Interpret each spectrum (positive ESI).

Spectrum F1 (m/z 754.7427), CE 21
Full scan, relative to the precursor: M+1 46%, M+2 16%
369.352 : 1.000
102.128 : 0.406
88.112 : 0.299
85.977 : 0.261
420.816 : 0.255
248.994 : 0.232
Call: Ion formula probably C51H96NO2+. It comes off at 14.1 min.
Peaks: m/z 369.352 C27H45+

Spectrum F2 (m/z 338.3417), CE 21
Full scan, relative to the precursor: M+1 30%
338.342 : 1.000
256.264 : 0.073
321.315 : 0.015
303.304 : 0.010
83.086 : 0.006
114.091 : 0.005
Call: Ion C22H44NO+, likely [M+H]+ of C22H43NO; structure open. It comes off at 14.1 min.
Peaks: m/z 83.086 C6H11+; m/z 114.091 C6H12NO+; m/z 256.264 C16H34NO+ (loss of C6H10); m/z 303.304 C22H39+ (loss of H2O + NH3); m/z 321.315 C22H41O+ (loss of NH3); m/z 338.342 C22H44NO+ precursor
Ranked candidates for C22H43NO [M+H]+: 11% N-cyclohexylhexadecanamide, CCCCCCCCCCCCCCCC(=O)NC1CCCCC1; 89% not listed

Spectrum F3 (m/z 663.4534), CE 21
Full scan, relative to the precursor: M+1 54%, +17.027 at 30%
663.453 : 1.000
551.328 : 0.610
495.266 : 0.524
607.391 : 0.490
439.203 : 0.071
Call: Likely Tris(2,4-di-tert-butylphenyl)phosphate, CC(C)(C)c1ccc(OP(=O)(Oc2ccc(C(C)(C)C)cc2C(C)(C)C)Oc2ccc(C(C)(C)C)cc2C(C)(C)C)c(C(C)(C)C)c1 (C42H63O4P, [M+H]+). It comes off at 14.1 min.
Peaks: m/z 439.203 C26H32O4P+; m/z 495.266 C30H40O4P+; m/z 551.328 C34H48O4P+; m/z 607.391 C38H56O4P+ (loss of C4H8); m/z 663.453 C42H64O4P+ precursor
Ranked candidates for C42H63O4P [M+H]+: 81% Tris(2,4-di-tert-butylphenyl)phosphate, CC(C)(C)c1ccc(OP(=O)(Oc2ccc(C(C)(C)C)cc2C(C)(C)C)Oc2ccc(C(C)(C)C)cc2C(C)(C)C)c(C(C)(C)C)c1; 19% not listed

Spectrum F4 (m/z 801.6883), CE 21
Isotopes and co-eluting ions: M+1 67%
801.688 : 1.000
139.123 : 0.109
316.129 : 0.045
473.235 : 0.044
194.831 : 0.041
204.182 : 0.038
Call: Ion formula probably C53H94KO2+. This ion alone may not settle the call. It comes off at 14.1 min.

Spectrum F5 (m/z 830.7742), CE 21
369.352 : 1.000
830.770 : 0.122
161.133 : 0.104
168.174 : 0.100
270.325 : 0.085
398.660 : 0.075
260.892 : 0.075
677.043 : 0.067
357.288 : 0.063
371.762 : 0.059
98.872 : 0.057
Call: A weak lead: CE 30:4, C57H96O2, [M+NH4]+. A better scan would help confirm this. It comes off at 14.0 min.
Peaks: m/z 161.133 C12H17+; m/z 168.174 C11H22N+; m/z 369.352 C27H45+; m/z 830.770 C57H100NO2+ precursor

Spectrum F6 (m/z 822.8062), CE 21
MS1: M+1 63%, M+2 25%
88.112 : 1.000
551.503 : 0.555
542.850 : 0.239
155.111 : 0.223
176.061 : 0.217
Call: Ion formula probably C56H104NO2+. It comes off at 14.1 min.

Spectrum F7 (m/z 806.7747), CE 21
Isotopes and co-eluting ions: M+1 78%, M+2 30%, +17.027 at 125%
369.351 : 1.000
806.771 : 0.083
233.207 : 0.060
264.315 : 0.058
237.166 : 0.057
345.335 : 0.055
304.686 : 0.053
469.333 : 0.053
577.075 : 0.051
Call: Ion C55H100NO2+, likely [M+NH4]+ of C55H96O2; structure open. A better scan would help confirm this. It comes off at 14.2 min.
Peaks: m/z 369.351 C27H45+; m/z 806.771 C55H100NO2+ precursor

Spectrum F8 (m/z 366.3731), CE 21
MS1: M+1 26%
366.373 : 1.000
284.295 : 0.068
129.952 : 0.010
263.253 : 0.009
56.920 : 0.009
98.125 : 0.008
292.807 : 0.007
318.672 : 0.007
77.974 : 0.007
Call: Ion formula probably C24H48NO+. It comes off at 14.0 min.
Peaks: m/z 284.295 C18H38NO+ (loss of C6H10); m/z 366.373 C24H48NO+ precursor
Ranked candidates for C24H47NO [M+H]+: 12% N-cyclohexyloctadecanamide, CCCCCCCCCCCCCCCCCC(=O)NC1CCCCC1; 88% not listed

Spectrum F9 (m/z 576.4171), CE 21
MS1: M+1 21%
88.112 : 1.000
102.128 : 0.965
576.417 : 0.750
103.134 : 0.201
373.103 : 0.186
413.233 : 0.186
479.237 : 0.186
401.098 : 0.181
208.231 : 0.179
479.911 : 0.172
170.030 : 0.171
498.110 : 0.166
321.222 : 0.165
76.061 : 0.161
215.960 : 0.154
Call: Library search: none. No confident formula. It comes off at 14.0 min.

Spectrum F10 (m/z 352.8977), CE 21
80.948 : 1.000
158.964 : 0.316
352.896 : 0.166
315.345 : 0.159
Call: Reads as salt cluster ion (C4O4ClF6Na4+). A better scan would help confirm this. It comes off at 14.0 min.

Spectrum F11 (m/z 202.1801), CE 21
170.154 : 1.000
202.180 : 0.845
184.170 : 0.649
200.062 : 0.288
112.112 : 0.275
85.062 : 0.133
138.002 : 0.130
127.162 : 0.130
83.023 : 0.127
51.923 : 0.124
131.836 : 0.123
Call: Ion C11H24NO2+, likely [M+H]+ of C11H23NO2; structure open. A better scan would help confirm this. It comes off at 14.0 min.
Peaks: m/z 112.112 C7H14N+ (loss of C4H10O2); m/z 170.154 C10H20NO+ (loss of CH4O); m/z 184.170 C11H22NO+ (loss of H2O); m/z 202.180 C11H24NO2+ precursor
Ranked candidates for C11H23NO2 [M+H]+: 26% 11-aminoundecanoicacid, NCCCCCCCCCCC(=O)O; 74% not listed

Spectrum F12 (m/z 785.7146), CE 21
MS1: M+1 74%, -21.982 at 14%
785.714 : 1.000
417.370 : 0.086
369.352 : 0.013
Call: Likely the lipid CE 26:1 (C53H94O2, [M+Na]+). It comes off at 14.1 min.
Peaks: m/z 369.352 C27H45+; m/z 417.370 C26H50NaO2+; m/z 785.714 C53H94NaO2+ precursor

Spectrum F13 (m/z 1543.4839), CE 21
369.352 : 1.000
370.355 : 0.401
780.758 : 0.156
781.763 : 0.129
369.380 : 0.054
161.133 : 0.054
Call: Likely the lipid CE 26:1 (C53H94O2, [2M+NH4]+). This ion alone may not settle the call. It comes off at 14.1 min.
Peaks: m/z 161.133 C12H17+; m/z 369.352 C27H45+

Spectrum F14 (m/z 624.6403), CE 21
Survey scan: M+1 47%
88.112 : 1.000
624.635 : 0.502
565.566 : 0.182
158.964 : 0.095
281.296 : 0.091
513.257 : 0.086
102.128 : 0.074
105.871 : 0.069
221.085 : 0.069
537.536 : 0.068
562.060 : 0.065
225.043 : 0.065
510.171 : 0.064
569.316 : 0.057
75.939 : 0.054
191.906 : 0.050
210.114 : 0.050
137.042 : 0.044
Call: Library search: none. Tentative formulas, best first: C39H82N3O2+, score 0.09. Mass differences fit C3H9N to 565.566. It comes off at 14.2 min.

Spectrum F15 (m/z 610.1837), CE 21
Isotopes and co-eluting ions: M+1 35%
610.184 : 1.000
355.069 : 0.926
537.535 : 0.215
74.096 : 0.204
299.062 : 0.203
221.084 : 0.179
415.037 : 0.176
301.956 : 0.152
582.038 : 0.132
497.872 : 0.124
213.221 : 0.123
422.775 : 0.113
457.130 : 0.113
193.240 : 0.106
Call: Likely siloxane background ion. A better scan would help confirm this. It comes off at 14.0 min.

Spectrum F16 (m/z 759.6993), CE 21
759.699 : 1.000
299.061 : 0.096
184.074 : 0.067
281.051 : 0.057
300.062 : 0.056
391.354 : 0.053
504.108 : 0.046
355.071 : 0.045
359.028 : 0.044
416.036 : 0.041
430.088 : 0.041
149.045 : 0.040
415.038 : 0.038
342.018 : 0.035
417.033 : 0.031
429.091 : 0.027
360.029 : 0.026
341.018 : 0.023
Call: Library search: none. No confident formula. The spectrum may be mixed. It comes off at 14.1 min.

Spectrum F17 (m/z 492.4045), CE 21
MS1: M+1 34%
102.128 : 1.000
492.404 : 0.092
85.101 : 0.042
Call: Ion formula probably C30H54NO4+. A better scan would help confirm this. It comes off at 14.2 min.
Peaks: m/z 85.101 C6H13+; m/z 492.404 C30H54NO4+ precursor

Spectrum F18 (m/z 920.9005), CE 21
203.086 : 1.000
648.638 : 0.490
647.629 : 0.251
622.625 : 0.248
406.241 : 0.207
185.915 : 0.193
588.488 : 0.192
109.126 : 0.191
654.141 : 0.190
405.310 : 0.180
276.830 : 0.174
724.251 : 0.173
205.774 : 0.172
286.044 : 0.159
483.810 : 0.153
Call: Ion formula probably C59H118NO5+. It comes off at 14.0 min.

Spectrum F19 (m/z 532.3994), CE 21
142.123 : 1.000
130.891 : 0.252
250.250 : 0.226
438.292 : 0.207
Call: Ion formula probably C32H54NO5+. A better scan would help confirm this. The spectrum may be mixed. It comes off at 13.9 min.
Peaks: m/z 142.123 C8H16NO+

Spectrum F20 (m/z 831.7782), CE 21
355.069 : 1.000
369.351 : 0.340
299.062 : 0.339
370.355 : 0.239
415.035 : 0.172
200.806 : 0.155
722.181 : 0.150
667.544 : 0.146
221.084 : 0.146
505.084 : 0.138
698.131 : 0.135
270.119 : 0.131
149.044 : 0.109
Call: Likely siloxane background ion. The spectrum may be mixed. It comes off at 14.0 min.

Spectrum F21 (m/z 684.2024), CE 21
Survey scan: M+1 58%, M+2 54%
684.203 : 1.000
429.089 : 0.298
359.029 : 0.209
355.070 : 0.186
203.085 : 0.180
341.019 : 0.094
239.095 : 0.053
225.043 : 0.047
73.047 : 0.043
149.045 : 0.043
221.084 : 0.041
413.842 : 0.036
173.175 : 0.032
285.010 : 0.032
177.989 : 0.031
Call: Likely siloxane background ion. It comes off at 14.0 min.

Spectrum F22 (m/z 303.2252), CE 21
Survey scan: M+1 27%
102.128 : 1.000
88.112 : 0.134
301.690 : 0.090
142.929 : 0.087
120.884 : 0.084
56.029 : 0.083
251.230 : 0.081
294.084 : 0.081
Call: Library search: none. No confident formula. It comes off at 14.2 min.

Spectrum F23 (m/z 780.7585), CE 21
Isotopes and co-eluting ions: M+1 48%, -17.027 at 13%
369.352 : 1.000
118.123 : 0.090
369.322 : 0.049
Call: Likely the lipid CE 26:1 (C53H94O2, [M+NH4]+). It comes off at 14.1 min.
Peaks: m/z 369.352 C27H45+

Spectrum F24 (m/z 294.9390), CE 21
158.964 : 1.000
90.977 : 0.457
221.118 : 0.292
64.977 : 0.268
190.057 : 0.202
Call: Likely inorganic or metal-containing ion. It comes off at 13.9 min.

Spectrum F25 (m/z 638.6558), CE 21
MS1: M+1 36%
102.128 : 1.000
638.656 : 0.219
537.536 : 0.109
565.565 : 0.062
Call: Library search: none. Tentative formulas, best first: C40H84N3O2+, score 0.32. It comes off at 14.1 min.

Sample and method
Sample origin: Homo sapiens; human cytomegalovirus
Acquired on: Thermo Orbitrap Exploris 240
Dose: 100 ug/mL
Time: 72 hours post infection
Treatment: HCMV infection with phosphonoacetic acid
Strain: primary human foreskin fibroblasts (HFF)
Method: positive mode, reversed phase C18
Material: cultured primary fibroblast cells
Dataset: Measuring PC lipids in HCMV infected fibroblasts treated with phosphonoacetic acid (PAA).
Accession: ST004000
